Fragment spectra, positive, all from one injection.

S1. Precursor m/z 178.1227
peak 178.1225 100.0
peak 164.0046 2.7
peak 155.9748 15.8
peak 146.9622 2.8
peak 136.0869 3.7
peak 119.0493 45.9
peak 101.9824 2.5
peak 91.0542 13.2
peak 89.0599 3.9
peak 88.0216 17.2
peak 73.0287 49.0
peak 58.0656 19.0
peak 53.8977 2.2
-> Ion formula C11H16NO+; adduct and structure open. It comes off at 92 s.

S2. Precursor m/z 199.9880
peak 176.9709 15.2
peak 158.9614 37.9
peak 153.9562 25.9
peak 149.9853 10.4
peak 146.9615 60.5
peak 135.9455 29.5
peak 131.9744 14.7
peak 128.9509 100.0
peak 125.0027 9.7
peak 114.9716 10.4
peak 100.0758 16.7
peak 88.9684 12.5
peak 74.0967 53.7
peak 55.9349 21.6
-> Reads as inorganic or metal-containing ion. (p = 0.80). It comes off at 93 s.

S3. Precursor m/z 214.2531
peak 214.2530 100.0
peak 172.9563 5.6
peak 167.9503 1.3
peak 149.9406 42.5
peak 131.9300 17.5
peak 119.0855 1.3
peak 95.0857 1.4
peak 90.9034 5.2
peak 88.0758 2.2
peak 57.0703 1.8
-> Best ion formula, uncertain: C14H32N+. It comes off at 95 s.

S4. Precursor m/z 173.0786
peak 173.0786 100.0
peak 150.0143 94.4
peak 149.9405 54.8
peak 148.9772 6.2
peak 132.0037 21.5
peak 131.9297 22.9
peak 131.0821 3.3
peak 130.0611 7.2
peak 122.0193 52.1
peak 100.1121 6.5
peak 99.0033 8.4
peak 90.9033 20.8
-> Best ion formula, uncertain: C6H14NaO4+. This scan alone may not settle the call. Much of the strong signal is not assigned to this ion. It comes off at 96 s.

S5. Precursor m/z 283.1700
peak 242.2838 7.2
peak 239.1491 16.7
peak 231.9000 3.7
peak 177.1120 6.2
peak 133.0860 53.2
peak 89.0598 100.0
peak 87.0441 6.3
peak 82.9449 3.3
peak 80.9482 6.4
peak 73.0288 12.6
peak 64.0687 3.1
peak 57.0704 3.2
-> Small ions: 89.0598 C4H9O2+, 87.0441 C4H7O2+, 73.0288 C3H5O2+. Often a marker: 89.0598 (polyethylene glycol unit); isomers are possible. It comes off at 99 s.

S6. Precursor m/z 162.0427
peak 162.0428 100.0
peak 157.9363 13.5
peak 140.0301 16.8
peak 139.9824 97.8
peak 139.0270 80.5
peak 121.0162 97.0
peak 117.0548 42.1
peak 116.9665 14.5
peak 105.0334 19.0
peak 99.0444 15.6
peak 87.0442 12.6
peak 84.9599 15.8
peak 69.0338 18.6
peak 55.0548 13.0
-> Best ion formula, uncertain: C6H9KN3+. This ion alone may not settle the call. It comes off at 99 s.

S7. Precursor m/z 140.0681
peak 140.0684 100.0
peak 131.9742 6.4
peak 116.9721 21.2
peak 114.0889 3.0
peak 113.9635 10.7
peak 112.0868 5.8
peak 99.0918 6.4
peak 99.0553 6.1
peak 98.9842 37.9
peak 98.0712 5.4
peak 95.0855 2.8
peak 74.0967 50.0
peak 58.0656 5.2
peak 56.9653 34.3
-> Small ions: 99.0553 C4H7N2O+, 98.0712 C4H8N3+, 58.0656 C3H8N+. It comes off at 100 s.

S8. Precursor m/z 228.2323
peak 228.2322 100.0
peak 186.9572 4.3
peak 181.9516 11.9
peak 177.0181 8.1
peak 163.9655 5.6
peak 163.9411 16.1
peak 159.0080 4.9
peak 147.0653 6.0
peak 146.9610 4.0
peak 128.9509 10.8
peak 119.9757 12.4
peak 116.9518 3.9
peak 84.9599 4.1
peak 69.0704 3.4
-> Ion formula C14H30NO+; adduct and structure open. This scan alone may not settle the call. It comes off at 100 s.

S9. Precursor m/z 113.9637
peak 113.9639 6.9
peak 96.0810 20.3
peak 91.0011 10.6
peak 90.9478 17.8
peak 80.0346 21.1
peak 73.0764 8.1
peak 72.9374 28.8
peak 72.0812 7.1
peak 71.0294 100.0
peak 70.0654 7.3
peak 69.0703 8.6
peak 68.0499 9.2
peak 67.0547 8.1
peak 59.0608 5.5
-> Unassigned. It comes off at 102 s.

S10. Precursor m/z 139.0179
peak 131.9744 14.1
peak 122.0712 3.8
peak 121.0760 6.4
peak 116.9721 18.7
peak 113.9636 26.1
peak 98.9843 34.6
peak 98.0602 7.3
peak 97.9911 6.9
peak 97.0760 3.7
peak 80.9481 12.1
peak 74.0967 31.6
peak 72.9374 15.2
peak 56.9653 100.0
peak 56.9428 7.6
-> Reads as inorganic or metal-containing ion. This scan alone may not settle the call. (p = 0.78). It comes off at 103 s.

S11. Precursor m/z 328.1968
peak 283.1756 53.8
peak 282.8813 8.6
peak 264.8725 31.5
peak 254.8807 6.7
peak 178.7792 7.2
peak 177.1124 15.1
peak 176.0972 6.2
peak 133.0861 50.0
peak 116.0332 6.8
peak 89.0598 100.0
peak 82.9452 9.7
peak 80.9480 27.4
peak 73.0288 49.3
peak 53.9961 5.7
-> [M+NH4]+ of C13H26O8; a weak lead is O=COCCOCCOCCOCCOCCOCCO or something close to it. Class: Carboxylic acids and derivatives. (p = 0.52). It comes off at 103 s.
Candidates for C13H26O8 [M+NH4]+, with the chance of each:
- 0.42 O=COCCOCCOCCOCCOCCOCCO
- 0.58 something else
Peaks:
- 283.1756 C12H27O7+ loss of CH3NO
- 177.1124 C8H17O4+ loss of C5H13NO4
- 133.0861 C6H13O3+ loss of C7H17NO5
- 89.0598 C4H9O2+
- 73.0288 C3H5O2+

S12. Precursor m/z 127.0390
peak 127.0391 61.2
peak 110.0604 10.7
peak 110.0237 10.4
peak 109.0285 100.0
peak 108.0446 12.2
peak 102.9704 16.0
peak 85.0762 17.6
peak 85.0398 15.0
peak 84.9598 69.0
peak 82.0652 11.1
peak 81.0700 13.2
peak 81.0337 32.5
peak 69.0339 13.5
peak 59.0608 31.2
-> Ion formula C6H7O3+; adduct and structure open. It comes off at 104 s.

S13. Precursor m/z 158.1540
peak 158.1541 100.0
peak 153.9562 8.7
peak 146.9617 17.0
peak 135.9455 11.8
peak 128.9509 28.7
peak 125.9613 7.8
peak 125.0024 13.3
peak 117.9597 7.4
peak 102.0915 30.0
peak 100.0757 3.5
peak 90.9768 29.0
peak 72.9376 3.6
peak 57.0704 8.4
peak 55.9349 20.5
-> C9H20NO+; most likely C9H19NO as [M+H]+. No structure assigned. It comes off at 104 s.

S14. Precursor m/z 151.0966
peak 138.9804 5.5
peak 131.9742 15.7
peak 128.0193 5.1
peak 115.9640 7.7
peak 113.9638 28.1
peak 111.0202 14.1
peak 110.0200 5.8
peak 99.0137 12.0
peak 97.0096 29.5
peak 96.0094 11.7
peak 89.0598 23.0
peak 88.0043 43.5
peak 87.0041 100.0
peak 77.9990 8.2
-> Ion formula C6H15O4+; adduct and structure open. Much of the strong signal is not assigned to this ion. It comes off at 106 s.

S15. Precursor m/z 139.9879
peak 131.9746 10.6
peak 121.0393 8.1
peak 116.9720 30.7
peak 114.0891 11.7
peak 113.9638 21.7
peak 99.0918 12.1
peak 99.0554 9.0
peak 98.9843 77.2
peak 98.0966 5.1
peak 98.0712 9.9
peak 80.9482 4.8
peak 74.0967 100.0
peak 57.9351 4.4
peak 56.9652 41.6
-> Reads as inorganic or metal-containing ion. This scan alone may not settle the call. (p = 0.78). It comes off at 106 s.

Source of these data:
Mass spectrometer: Q Exactive
Method: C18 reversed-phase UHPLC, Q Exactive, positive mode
Run type: blank
Project: EMP 500 Metabolomics
